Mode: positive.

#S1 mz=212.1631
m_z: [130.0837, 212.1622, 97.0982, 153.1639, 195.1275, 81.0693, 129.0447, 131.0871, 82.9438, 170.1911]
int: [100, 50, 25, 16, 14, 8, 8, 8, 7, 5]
The ion is C12H22NO2+. This scan alone may not settle the call. Some main peaks are unassigned, so the spectrum may be mixed. tR 826 s.

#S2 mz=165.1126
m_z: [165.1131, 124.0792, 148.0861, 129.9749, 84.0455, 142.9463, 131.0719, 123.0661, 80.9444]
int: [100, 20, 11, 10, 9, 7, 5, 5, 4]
Tentative composition C8H13N4+. This scan alone may not settle the call. tR 824 s.

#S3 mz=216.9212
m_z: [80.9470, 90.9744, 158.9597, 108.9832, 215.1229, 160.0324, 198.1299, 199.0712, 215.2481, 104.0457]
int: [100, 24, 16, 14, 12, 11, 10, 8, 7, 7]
Probably not a sample metabolite as such: salt cluster ion, C2H2O4ClNa4+. This scan alone may not settle the call. tR 826 s.

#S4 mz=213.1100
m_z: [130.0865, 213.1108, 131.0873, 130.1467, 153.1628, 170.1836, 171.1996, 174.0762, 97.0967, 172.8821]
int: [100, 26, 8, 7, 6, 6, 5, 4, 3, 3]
Formula: undetermined. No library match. tR 831 s.

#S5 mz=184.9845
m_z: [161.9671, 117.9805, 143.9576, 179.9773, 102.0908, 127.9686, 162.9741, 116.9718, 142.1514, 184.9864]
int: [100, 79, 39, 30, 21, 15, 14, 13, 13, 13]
Likely inorganic or metal-containing ion. tR 840 s.

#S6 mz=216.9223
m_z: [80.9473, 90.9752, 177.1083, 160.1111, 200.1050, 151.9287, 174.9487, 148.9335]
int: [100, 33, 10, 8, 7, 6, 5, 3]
Probably not a sample metabolite as such: salt cluster ion, C2H2O4ClNa4+. tR 824 s.

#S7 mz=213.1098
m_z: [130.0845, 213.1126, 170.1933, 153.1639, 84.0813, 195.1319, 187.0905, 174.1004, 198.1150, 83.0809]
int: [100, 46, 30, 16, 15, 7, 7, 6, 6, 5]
Formula: undetermined. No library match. tR 838 s.

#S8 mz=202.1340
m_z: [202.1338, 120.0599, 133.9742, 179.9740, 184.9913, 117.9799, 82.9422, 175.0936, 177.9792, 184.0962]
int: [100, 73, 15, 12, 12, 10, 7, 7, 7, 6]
Tentative composition C11H21ClN+. This scan alone may not settle the call. Some main peaks are unassigned, so the spectrum may be mixed. tR 822 s.

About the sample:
Mass spectrometer: maXis
Run type: blank
Title: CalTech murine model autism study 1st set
